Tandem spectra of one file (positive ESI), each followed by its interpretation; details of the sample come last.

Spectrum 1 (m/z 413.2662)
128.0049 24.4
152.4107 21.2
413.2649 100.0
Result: Best ion formula, uncertain: C24H38NaO4+. This scan alone may not settle the call. Elutes at 870 s. Energy setting: 30.

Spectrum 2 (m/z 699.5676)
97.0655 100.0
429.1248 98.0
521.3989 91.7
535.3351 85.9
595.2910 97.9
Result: Best ion formula, uncertain: C43H75N2O5+. Another ion of the same compound would help confirm this. Some main peaks are unassigned, so the spectrum may be mixed. The spectrum may be mixed. Elutes at 871 s. Energy setting: 30.

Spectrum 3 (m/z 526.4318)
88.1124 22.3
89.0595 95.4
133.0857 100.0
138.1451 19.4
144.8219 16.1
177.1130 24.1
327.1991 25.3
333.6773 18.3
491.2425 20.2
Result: Best ion formula, uncertain: C27H60NO8+. This scan alone may not settle the call. Elutes at 870 s. Energy setting: 30.

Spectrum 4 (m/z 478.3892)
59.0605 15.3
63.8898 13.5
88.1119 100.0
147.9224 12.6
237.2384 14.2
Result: Best ion formula, uncertain: C29H52NO4+. The spectrum may be mixed. Elutes at 870 s. Energy setting: 30.

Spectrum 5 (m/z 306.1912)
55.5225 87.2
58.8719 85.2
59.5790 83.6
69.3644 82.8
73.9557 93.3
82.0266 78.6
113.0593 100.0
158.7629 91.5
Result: Best ion formula, uncertain: C14H28NO6+. This scan alone may not settle the call. Some main peaks are unassigned, so the spectrum may be mixed. Elutes at 870 s. Energy setting: 30.

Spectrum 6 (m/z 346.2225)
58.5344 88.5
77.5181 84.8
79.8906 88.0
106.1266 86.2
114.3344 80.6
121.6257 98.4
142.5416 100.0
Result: Best ion formula, uncertain: C17H32NO6+. This scan alone may not settle the call. Some main peaks are unassigned, so the spectrum may be mixed. Elutes at 871 s. Energy setting: 30.

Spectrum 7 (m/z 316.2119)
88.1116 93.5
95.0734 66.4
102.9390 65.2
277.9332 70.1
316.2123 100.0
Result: Best ion formula, uncertain: C16H30NO5+. This scan alone may not settle the call. The spectrum may be mixed. Elutes at 870 s. Energy setting: 30.

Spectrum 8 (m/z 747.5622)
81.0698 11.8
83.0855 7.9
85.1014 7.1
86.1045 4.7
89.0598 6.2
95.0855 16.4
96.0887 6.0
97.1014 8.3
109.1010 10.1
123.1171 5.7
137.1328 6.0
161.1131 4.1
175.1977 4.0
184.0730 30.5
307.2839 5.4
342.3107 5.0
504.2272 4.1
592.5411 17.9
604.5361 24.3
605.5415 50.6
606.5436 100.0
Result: Precursor loses C2H8NO4P to 606.5436. By mass alone: 109.1010 C8H13+, 95.0855 C7H11+, 81.0698 C6H9+. Elutes at 872 s. Energy setting: 30.

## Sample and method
Species: Caenorhabditis elegans
Mass spectrometer: Thermo Orbitrap ID-X Tribrid
Sample metadata: medium: NGM plates with OP50, 51 mM NaCl; genotype: wild type; method: positive mode lipidomics, C18; material: whole worms (day 1 adults); time: day 1 adult; sample source: C.Elegans tissue
Title: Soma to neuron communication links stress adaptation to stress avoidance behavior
